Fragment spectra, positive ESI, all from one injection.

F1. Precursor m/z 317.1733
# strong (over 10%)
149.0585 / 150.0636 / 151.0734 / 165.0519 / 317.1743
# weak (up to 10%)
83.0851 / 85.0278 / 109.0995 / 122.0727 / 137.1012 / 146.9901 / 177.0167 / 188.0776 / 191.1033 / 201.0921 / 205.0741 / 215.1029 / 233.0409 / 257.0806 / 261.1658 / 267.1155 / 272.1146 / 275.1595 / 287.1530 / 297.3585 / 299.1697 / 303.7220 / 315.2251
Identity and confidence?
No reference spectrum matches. Formula: undetermined. Mass differences fit C2H7N to 272.1146. By mass alone: 83.0851 C6H11+. RT 254 s.

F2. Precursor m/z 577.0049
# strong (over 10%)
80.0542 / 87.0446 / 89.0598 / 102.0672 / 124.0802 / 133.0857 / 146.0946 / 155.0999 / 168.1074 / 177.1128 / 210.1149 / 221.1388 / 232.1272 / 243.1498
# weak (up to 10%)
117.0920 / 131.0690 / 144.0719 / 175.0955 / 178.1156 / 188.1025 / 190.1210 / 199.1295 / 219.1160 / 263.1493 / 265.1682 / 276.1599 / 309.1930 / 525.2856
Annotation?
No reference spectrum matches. Formula: undetermined. By mass alone: 117.0920 C6H13O2+, 89.0598 C4H9O2+, 87.0446 C4H7O2+. Often a marker: 89.0598 (polyethylene glycol unit); isomers are possible. RT 257 s.

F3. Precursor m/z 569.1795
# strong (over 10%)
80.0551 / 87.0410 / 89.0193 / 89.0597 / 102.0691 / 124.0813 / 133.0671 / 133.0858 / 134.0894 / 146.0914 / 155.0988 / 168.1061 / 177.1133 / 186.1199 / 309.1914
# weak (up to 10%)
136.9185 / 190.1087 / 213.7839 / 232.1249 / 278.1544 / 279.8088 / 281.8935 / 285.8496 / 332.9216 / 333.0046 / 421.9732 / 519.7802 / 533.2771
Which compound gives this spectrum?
Tentative composition C31H30NaO9+. This ion alone may not settle the call. Much of the strong signal is not assigned to this ion. RT 258 s.

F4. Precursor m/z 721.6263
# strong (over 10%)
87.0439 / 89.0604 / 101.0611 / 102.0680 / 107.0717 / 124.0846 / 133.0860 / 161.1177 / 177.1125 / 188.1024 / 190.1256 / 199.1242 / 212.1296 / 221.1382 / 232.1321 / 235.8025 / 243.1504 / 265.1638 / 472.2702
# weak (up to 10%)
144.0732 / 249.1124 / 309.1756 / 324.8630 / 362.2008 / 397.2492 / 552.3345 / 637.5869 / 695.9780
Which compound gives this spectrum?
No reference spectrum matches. Formula: undetermined. By mass alone: 89.0604 C4H9O2+, 87.0439 C4H7O2+. Often a marker: 89.0604 (polyethylene glycol unit); isomers are possible. RT 258 s.

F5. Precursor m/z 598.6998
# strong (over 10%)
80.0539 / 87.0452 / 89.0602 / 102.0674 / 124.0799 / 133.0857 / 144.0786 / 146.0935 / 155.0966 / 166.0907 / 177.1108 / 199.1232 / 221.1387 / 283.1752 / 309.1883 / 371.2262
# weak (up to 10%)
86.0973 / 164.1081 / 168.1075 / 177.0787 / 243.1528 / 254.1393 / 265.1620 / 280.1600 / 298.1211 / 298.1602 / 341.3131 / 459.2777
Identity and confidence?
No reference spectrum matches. Formula: undetermined. By mass alone: 164.1081 C10H14NO+, 89.0602 C4H9O2+, 87.0452 C4H7O2+, 86.0973 C5H12N+. Often a marker: 89.0602 (polyethylene glycol unit); isomers are possible. RT 259 s.

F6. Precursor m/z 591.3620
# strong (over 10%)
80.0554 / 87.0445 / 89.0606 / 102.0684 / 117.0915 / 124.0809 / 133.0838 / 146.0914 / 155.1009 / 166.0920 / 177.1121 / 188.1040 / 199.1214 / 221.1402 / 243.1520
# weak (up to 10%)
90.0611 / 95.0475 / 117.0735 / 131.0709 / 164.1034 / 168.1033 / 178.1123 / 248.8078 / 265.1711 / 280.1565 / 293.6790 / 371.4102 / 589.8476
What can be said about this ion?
[M+H]+ of C26H54O14, probably HO-PEG13-OH, OCCOCCOCCOCCOCCOCCOCCOCCOCCOCCOCCOCCOCCO. Likely class: Organooxygen compounds. RT 259 s.
Possible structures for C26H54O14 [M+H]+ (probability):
- HO-PEG13-OH, OCCOCCOCCOCCOCCOCCOCCOCCOCCOCCOCCOCCOCCO, p=0.82
- something else, p=0.18
Peaks:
- 221.1402: C10H21O5+ from *CCOCCOCCOCCOCCO
- 177.1121: C8H17O4+ from *CCOCCOCCOCCO
- 131.0709: C6H11O3+
- 117.0915: C6H13O2+
- 89.0606: C4H9O2+ from *CCOCCO
- 87.0445: C4H7O2+

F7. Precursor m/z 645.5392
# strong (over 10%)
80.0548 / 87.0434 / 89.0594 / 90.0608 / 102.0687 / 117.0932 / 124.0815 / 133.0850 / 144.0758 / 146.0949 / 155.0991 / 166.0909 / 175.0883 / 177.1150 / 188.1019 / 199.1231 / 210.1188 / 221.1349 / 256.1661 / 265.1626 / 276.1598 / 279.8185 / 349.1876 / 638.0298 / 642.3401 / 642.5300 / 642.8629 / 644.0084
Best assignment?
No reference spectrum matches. Formula: undetermined. By mass alone: 144.0758 C5H10N3O2+, 89.0594 C4H9O2+, 87.0434 C4H7O2+. Often a marker: 89.0594 (polyethylene glycol unit); isomers are possible. RT 260 s.

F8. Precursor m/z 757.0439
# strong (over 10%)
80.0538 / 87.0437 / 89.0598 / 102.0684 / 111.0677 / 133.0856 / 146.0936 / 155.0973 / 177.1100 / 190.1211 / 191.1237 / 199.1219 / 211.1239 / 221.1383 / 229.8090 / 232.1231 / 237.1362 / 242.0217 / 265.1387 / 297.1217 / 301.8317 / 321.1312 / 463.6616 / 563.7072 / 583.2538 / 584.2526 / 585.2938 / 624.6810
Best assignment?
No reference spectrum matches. Formula: undetermined. By mass alone: 89.0598 C4H9O2+, 87.0437 C4H7O2+. Often a marker: 89.0598 (polyethylene glycol unit); isomers are possible. RT 260 s.

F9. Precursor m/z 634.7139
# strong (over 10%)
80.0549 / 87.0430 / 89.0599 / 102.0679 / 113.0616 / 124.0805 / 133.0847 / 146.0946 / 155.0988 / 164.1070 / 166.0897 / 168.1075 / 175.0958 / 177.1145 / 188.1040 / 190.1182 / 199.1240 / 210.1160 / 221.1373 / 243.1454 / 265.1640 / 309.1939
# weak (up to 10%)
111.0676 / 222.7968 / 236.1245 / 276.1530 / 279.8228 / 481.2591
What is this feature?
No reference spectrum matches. Formula: undetermined. By mass alone: 89.0599 C4H9O2+, 87.0430 C4H7O2+. Often a marker: 89.0599 (polyethylene glycol unit); isomers are possible. RT 261 s.

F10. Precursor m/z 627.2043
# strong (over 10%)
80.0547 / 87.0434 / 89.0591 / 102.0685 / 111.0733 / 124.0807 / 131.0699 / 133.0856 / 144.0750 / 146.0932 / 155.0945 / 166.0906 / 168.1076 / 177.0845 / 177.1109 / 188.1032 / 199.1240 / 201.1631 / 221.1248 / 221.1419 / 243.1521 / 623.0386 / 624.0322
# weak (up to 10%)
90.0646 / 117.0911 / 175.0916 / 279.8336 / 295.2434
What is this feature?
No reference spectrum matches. Formula: undetermined. By mass alone: 89.0591 C4H9O2+, 87.0434 C4H7O2+. Often a marker: 89.0591 (polyethylene glycol unit); isomers are possible. RT 261 s.

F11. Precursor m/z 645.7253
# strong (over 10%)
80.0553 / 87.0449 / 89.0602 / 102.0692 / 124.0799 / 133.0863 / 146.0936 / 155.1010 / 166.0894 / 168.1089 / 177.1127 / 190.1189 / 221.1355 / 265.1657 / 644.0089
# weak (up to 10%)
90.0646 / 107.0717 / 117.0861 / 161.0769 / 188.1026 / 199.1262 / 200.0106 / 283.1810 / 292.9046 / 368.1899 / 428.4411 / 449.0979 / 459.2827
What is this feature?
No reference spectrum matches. Formula: undetermined. By mass alone: 89.0602 C4H9O2+, 87.0449 C4H7O2+. Often a marker: 89.0602 (polyethylene glycol unit); isomers are possible. RT 262 s.

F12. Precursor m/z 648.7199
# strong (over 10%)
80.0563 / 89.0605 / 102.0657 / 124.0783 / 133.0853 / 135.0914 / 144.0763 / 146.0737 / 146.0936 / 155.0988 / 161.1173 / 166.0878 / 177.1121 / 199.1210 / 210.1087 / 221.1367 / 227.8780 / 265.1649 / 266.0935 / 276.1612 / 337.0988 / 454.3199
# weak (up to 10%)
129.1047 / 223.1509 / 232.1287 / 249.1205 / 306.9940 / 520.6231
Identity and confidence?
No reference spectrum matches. Formula: undetermined. By mass alone: 135.0914 C8H11N2+, 89.0605 C4H9O2+. Often a marker: 89.0605 (polyethylene glycol unit); isomers are possible. RT 262 s.

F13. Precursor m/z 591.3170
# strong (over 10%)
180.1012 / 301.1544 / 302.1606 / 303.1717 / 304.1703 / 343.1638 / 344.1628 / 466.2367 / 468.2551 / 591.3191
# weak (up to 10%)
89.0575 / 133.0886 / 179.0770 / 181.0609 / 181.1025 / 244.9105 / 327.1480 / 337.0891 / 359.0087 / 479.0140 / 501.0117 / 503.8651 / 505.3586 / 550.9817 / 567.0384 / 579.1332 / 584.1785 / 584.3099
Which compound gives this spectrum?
Tentative composition C33H43N4O6+. Likely class: Tetrapyrroles and derivatives. RT 279 s.
Peaks:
- 591.3191: precursor
- 468.2551: C31H34NO3+
- 304.1703: C21H22NO+
- 303.1717: C17H23N2O3+
- 301.1544: C17H21N2O3+
- 181.0609: C8H9N2O3+
- 180.1012: C10H14NO2+
- 179.0770: C4H11N4O4+

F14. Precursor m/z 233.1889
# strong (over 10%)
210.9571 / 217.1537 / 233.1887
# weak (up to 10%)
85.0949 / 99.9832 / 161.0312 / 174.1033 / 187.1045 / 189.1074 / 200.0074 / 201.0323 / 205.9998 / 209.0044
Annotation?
Tentative composition C16H25O+. This scan alone may not settle the call. RT 318 s.

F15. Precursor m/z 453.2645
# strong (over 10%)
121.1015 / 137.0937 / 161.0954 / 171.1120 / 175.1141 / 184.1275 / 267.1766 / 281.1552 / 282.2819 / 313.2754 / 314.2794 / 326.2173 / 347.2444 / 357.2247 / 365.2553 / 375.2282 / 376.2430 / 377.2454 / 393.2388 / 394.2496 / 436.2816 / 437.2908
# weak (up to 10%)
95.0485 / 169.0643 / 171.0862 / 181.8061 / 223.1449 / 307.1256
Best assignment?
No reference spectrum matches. Formula: undetermined. By mass alone: 121.1015 C9H13+. RT 355 s.

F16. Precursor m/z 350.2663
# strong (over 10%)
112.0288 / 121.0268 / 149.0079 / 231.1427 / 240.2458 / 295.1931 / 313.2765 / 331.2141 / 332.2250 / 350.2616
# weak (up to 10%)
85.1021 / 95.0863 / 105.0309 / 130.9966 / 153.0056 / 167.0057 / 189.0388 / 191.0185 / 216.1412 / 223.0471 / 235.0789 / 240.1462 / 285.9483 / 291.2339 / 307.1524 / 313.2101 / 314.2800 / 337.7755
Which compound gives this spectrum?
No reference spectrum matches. Formula: undetermined. By mass alone: 95.0863 C7H11+, 85.1021 C6H13+. RT 423 s.

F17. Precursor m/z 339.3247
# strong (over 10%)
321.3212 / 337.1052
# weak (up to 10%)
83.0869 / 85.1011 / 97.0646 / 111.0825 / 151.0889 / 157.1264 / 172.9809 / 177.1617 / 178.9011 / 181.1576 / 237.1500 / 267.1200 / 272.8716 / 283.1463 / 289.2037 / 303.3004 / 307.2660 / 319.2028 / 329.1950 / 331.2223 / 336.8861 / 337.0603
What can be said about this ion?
Tentative composition C22H43O2+. This scan alone may not settle the call. Much of the strong signal is not assigned to this ion. RT 445 s.

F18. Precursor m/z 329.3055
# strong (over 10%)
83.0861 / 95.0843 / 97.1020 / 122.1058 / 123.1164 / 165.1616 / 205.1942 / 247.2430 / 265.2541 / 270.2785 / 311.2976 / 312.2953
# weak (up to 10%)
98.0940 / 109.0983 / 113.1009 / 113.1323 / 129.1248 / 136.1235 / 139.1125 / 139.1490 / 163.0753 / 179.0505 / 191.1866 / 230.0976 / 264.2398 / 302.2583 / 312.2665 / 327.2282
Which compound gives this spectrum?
Ion formula C20H41O3+; adduct and structure open. RT 449 s.

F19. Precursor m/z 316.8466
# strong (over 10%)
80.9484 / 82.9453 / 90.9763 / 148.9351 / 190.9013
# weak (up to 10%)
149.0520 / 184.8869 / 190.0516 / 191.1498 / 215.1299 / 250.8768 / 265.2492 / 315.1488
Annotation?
Likely inorganic or metal-containing ion. RT 561 s.

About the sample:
Source: Homo sapiens
Mass spectrometer: impact
Preparation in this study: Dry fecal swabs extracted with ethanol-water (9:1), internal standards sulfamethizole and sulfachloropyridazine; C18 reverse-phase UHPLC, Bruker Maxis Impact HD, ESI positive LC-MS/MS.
Run details: extract: ethanol-water (9:1); time: day 6; clinical group: healthy; method: C18 reverse phase, ESI positive, Maxis Impact HD; material: feces
Dataset: Malawi Legume Study
